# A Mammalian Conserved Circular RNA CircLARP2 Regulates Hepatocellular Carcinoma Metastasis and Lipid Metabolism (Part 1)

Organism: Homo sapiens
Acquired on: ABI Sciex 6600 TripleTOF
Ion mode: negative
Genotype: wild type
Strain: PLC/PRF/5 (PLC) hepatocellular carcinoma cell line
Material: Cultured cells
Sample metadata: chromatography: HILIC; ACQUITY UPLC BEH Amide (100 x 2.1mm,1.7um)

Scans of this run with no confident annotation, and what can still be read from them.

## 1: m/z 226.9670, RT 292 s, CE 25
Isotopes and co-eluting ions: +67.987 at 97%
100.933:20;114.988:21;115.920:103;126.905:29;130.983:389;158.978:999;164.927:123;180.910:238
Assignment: Reads as inorganic or metal-containing ion.

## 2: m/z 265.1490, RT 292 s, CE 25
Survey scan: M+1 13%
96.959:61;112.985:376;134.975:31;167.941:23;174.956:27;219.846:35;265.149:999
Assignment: Composition C12H25O4S-; not identified further.

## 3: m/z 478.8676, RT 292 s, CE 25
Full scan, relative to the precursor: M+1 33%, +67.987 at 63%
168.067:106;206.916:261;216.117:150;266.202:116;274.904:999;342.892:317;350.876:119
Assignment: Reads as inorganic or metal-containing ion.

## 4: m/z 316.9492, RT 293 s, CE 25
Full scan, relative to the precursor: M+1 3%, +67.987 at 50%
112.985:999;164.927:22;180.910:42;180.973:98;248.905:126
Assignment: Reads as inorganic or metal-containing ion.

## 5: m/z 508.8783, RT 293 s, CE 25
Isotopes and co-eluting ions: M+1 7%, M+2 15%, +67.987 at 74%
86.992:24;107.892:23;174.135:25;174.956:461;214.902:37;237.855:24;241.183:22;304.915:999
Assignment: Reads as inorganic or metal-containing ion.

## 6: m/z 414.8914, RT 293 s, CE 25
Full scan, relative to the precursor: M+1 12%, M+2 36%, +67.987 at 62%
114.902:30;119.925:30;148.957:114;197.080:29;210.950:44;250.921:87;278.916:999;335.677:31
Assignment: Reads as inorganic or metal-containing ion.

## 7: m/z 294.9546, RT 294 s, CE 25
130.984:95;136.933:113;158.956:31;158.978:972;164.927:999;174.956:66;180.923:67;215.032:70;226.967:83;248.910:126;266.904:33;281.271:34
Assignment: Reads as inorganic or metal-containing ion. The spectrum may be mixed.

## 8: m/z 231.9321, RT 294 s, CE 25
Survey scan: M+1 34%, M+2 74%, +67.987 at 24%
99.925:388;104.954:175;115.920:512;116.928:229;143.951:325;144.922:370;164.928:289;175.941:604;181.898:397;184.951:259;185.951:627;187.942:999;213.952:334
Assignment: Reads as inorganic or metal-containing ion.

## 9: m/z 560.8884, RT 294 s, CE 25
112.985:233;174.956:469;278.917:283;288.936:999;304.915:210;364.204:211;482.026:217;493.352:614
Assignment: Reads as inorganic or metal-containing ion. This scan alone may not settle the call. The spectrum may be mixed.

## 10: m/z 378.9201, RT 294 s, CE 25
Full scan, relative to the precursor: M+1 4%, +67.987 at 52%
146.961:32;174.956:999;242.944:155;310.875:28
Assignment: Reads as inorganic or metal-containing ion.

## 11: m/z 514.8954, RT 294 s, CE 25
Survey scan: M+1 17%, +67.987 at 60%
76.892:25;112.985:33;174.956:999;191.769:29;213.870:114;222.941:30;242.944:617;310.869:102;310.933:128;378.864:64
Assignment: Reads as inorganic or metal-containing ion.

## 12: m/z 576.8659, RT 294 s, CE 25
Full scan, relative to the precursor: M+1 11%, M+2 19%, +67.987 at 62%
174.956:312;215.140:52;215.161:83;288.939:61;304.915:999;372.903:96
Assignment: Reads as inorganic or metal-containing ion.

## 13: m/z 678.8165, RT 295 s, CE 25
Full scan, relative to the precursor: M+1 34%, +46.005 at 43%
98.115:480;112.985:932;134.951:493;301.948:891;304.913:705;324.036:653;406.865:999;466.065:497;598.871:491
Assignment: Reads as inorganic or metal-containing ion.

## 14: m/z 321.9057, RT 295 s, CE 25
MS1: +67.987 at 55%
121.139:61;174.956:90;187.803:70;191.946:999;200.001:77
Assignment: Reads as inorganic or metal-containing ion.

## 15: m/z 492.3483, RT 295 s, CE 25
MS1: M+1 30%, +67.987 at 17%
78.958:39;140.011:26;174.956:21;196.038:188 <C5H11NO5P->;288.938:34;295.302:15 <C20H39O->;313.052:8;492.348:999 <C25H51NO6P- (precursor)>
Assignment: A weak lead: LPE O-20:1, C25H52NO6P, [M-H]-.

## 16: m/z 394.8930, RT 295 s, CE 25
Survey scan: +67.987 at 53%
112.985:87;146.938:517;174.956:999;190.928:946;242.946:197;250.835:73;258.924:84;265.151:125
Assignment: Reads as inorganic or metal-containing ion.
